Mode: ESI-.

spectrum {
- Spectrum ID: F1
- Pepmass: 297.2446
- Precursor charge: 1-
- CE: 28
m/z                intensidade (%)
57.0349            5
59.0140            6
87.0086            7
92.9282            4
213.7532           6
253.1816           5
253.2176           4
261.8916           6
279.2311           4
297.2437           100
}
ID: Tentative composition C18H33O3-. The spectrum may be mixed. RT = 723 s

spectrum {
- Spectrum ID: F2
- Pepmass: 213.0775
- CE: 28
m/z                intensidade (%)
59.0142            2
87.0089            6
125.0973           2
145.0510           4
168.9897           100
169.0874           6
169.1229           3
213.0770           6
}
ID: The ion is C10H13O5-. May be an in-source fragment. Much of the strong signal is not assigned to this ion. The spectrum may be mixed. RT = 726 s

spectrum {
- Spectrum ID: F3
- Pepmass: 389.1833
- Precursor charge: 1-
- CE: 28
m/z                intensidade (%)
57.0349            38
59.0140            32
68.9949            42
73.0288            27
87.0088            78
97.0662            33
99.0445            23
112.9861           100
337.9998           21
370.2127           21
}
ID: The ion is C18H29O9-. This scan alone may not settle the call. Estimated probability 0.96. The spectrum may be mixed. RT = 726 s.
Fragment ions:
57.0349 C3H5O-
59.0140 C2H3O2-
73.0288 C3H5O2-
87.0088 C3H3O3-
97.0662 C6H9O-
99.0445 C5H7O2-

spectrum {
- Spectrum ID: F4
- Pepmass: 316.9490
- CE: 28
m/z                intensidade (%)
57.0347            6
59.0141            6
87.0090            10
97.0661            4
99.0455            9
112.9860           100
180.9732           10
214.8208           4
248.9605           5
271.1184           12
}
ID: Reads as salt cluster ion (C5HO6F6Na2-). Estimated probability 0.95. The spectrum may be mixed. RT = 727 s

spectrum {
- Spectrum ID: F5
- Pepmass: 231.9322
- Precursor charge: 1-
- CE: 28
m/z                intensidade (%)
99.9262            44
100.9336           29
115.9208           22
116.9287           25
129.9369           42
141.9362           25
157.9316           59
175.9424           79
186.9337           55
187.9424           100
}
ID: Likely inorganic or metal-containing ion. Estimated probability 0.80. RT = 725 s

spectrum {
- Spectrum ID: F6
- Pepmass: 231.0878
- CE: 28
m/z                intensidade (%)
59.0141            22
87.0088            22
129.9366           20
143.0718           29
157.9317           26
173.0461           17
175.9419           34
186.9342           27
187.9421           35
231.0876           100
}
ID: The ion is C10H15O6-. This scan alone may not settle the call. RT = 722 s

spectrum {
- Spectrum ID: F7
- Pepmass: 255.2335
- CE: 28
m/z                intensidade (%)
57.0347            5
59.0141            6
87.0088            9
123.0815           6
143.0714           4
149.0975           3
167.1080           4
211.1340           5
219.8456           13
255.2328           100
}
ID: Ion C16H31O2-, likely [M-H]- of C16H32O2; structure open. The spectrum may be mixed. RT = 721 s

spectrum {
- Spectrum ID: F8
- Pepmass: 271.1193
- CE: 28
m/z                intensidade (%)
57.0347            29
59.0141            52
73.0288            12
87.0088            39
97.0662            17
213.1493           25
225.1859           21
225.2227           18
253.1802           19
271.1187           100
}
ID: Tentative composition C13H19O6-. This ion alone may not settle the call. Estimated probability 0.71. The spectrum may be mixed. RT = 724 s.
Fragment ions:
57.0347 C3H5O-
59.0141 C2H3O2-
73.0288 C3H5O2-
87.0088 C3H3O3-
97.0662 C6H9O-
271.1187 C13H19O6- (precursor)

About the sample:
Source: Mus musculus
MS platform: Thermo Q Exactive HF hybrid Orbitrap
This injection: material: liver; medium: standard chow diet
Data set: Untargeted lipidomics of WT and Cyp2c44(-/-) mice liver.
Repository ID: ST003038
